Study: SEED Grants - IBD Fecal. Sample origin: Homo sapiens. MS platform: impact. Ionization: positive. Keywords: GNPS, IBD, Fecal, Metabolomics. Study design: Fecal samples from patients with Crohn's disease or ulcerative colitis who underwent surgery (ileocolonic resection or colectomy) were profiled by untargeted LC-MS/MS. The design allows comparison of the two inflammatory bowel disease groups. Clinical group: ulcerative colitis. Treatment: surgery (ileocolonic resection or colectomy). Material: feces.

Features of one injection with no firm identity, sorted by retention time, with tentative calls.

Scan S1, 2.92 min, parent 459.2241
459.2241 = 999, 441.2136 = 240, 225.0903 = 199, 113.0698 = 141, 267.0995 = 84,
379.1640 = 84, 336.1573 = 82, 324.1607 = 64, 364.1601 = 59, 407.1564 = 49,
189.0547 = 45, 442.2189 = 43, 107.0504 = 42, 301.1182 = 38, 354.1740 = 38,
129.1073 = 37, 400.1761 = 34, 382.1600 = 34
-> Small ions: 113.0698 C5H9N2O+. No formula scored well. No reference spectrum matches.

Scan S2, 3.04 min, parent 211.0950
123.0431 = 999 <C7H7O2+ (C4H8O2 lost)>, 149.0582 = 497 <C9H9O2+ (C2H6O2 lost)>, 121.0635 = 129 <C8H9O+ (C3H6O3 lost)>, 165.0878 = 86, 150.0615 = 55,
103.0538 = 46 <C8H7+ (C3H8O4 lost)>, 124.0471 = 42, 147.0787 = 37, 193.0891 = 33, 131.0474 = 29,
95.0472 = 28, 151.0715 = 27, 137.0564 = 27, 91.0525 = 25
-> Tentatively O=C(O)CCCCc1cc(O)cc(O)c1 (C11H14O4, [M+H]+). Confidence 0.59.
Possible structures for C11H14O4 [M+H]+ (probability): 0.59 O=C(O)CCCCc1cc(O)cc(O)c1; 0.06 5-34DiHydroxyPhenylValeric acid, O=C(O)CCCCc1ccc(O)c(O)c1; 0.35 not listed

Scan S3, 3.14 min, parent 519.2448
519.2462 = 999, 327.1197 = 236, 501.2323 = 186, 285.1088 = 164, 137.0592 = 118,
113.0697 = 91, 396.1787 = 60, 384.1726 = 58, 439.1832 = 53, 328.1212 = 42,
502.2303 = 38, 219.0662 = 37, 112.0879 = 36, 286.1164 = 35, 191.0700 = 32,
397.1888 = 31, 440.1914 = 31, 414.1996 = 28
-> Mass differences fit H2O to 501.2323. Small ions: 113.0697 C5H9N2O+. No formula scored well. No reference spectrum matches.

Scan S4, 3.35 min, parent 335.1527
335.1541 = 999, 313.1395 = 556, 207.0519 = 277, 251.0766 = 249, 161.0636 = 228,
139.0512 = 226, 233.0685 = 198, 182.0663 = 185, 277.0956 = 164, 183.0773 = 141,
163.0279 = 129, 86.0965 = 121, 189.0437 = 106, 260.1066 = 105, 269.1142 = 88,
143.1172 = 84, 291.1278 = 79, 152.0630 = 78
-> Small ions: 143.1172 C7H15N2O+, 86.0965 C5H12N+. No formula scored well. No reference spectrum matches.

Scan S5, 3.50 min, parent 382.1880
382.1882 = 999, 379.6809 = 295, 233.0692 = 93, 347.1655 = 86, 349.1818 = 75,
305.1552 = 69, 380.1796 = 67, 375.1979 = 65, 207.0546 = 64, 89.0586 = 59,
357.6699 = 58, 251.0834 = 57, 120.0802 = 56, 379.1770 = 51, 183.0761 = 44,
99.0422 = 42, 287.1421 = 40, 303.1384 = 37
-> Small ions: 120.0802 C8H10N+, 89.0586 C4H9O2+. No formula scored well. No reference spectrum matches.

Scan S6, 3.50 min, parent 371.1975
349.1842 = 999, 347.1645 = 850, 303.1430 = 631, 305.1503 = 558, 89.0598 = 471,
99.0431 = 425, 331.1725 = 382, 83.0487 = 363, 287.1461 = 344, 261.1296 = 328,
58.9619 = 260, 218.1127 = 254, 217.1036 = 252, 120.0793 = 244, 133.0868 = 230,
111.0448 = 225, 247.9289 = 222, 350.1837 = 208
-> Small ions: 120.0793 C8H10N+, 89.0598 C4H9O2+, 83.0487 C5H7O+. No formula scored well. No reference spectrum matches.

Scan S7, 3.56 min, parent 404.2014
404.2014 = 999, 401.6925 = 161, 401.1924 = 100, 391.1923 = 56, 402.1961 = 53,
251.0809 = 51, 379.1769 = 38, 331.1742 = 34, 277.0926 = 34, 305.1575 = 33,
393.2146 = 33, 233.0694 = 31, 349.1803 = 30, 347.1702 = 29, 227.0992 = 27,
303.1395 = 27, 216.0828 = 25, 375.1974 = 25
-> No formula scored well. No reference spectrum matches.

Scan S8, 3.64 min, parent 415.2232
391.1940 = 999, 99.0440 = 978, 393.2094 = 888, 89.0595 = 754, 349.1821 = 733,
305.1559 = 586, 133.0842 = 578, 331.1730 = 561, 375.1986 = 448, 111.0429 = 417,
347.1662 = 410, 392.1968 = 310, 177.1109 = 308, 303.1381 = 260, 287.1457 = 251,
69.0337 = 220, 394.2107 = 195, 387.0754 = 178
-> Small ions: 99.0440 C5H7O2+, 89.0595 C4H9O2+, 69.0337 C4H5O+. No formula scored well. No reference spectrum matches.

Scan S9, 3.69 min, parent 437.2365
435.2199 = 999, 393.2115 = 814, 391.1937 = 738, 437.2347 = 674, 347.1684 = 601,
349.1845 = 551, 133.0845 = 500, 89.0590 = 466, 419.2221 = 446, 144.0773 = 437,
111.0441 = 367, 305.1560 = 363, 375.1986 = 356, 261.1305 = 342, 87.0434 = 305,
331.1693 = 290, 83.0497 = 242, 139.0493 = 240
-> Likely formula C18H38O10 ([M+Na]+, ion C18H38NaO10+).

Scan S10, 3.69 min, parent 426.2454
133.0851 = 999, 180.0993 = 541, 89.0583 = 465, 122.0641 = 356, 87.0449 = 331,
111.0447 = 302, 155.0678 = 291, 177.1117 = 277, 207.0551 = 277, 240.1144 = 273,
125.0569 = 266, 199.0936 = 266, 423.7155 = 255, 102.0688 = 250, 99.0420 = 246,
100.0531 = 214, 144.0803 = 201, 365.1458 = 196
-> Small ions: 144.0803 C10H10N+, 133.0851 C6H13O3+, 89.0583 C4H9O2+. No formula scored well. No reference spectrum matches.

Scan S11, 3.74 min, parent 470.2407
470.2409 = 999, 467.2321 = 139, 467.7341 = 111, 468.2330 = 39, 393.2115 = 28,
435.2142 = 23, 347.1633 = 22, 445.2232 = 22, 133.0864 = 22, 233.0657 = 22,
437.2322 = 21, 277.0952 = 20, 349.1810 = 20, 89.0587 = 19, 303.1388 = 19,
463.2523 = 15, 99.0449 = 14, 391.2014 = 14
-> Small ions: 89.0587 C4H9O2+. No formula scored well. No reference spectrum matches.

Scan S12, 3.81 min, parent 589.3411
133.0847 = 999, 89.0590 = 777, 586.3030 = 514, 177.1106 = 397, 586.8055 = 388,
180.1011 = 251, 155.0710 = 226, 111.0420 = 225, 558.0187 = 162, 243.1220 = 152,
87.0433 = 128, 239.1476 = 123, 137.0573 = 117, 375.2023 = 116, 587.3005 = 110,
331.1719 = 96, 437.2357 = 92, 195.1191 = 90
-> Small ions: 89.0590 C4H9O2+, 87.0433 C4H7O2+. No formula scored well. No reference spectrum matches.

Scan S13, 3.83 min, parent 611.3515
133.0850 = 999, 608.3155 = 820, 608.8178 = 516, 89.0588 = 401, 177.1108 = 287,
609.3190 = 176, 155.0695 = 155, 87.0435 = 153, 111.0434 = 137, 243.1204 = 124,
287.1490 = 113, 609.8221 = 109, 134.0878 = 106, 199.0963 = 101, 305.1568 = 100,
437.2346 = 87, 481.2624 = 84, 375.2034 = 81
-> Small ions: 155.0695 C8H11O3+, 111.0434 C6H7O2+, 89.0588 C4H9O2+, 87.0435 C4H7O2+. No formula scored well. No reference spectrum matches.

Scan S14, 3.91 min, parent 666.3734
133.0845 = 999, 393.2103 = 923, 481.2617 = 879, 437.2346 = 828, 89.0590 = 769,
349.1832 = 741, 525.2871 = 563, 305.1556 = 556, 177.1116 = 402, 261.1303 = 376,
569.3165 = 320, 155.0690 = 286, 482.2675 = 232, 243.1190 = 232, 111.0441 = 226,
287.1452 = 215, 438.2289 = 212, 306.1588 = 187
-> Small ions: 111.0441 C6H7O2+, 89.0590 C4H9O2+. No formula scored well. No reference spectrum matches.

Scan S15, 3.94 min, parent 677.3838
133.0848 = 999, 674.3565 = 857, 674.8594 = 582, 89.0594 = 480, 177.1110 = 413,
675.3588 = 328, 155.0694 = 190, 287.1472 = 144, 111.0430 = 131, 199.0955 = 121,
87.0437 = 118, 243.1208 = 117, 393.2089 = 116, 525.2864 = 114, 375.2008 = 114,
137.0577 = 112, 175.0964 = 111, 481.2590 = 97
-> Small ions: 155.0694 C8H11O3+, 89.0594 C4H9O2+, 87.0437 C4H7O2+. No formula scored well. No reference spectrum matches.

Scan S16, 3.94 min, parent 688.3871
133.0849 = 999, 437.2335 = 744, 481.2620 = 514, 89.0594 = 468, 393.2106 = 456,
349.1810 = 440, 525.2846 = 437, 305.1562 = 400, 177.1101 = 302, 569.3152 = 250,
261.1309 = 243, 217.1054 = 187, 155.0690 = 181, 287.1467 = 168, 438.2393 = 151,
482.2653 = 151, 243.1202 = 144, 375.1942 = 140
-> Small ions: 89.0594 C4H9O2+. Candidate ion formulas, none certain: C34H58NO13+, score 0.32. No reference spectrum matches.

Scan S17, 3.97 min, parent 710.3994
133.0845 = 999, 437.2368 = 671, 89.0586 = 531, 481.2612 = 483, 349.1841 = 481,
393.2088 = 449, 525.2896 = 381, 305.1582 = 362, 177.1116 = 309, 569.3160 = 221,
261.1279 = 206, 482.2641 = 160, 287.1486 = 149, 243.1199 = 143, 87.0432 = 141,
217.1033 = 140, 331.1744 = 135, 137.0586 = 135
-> Small ions: 89.0586 C4H9O2+, 87.0432 C4H7O2+. No formula scored well. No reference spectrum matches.

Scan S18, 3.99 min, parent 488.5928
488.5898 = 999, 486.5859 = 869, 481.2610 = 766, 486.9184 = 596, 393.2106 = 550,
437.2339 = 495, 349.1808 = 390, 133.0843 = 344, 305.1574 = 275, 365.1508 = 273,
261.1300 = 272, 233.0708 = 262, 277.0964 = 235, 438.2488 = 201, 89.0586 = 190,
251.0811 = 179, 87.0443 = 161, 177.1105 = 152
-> Small ions: 89.0586 C4H9O2+, 87.0443 C4H7O2+. No formula scored well. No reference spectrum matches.

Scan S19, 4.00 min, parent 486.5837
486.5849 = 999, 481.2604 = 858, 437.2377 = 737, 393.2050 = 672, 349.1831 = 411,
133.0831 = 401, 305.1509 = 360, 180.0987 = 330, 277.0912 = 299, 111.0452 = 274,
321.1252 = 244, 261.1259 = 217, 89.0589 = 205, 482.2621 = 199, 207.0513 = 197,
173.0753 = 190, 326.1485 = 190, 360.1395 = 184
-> Small ions: 89.0589 C4H9O2+. No formula scored well. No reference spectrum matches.

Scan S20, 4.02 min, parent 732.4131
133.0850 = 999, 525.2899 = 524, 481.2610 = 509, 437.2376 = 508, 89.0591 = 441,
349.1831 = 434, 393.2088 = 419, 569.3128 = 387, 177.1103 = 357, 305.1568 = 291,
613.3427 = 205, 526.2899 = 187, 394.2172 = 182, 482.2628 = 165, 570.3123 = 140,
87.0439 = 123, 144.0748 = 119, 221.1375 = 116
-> Small ions: 89.0591 C4H9O2+, 87.0439 C4H7O2+. No formula scored well. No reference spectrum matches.

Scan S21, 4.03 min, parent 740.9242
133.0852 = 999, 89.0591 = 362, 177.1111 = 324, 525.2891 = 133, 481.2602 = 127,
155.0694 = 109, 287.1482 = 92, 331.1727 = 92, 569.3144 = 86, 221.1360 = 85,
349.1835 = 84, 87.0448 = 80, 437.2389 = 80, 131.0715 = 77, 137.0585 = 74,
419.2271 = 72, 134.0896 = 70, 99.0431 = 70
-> Small ions: 155.0694 C8H11O3+, 133.0852 C6H13O3+, 89.0591 C4H9O2+. No formula scored well. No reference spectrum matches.

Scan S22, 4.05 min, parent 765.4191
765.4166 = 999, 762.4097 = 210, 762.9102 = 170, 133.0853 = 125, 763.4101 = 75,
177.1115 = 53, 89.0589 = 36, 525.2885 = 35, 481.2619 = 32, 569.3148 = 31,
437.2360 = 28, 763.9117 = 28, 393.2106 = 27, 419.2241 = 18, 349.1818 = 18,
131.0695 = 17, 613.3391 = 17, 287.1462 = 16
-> Small ions: 133.0853 C6H13O3+, 131.0695 C6H11O3+, 89.0589 C4H9O2+. No formula scored well. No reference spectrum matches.

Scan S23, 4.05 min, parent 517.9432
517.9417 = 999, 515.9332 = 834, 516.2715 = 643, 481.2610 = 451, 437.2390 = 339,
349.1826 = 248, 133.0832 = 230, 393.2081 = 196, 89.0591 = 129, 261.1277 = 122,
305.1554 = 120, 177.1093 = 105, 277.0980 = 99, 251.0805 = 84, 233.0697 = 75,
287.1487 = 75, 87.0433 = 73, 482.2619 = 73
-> Small ions: 89.0591 C4H9O2+, 87.0433 C4H7O2+. No formula scored well. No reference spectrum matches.

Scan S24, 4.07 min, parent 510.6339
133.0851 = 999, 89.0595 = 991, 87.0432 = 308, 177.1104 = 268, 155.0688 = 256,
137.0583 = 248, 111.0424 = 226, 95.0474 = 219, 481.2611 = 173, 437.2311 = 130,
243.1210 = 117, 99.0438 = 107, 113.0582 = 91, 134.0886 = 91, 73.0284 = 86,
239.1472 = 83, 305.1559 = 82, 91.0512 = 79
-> Small ions: 133.0851 C6H13O3+, 99.0438 C5H7O2+, 89.0595 C4H9O2+, 87.0432 C4H7O2+, 73.0284 C3H5O2+. No formula scored well. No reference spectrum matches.

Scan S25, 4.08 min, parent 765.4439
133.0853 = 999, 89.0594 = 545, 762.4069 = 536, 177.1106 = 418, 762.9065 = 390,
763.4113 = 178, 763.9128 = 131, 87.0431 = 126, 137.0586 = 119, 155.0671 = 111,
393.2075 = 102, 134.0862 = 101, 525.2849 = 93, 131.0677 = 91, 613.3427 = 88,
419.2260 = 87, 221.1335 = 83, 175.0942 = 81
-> Small ions: 133.0853 C6H13O3+, 89.0594 C4H9O2+, 87.0431 C4H7O2+. No formula scored well. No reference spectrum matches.
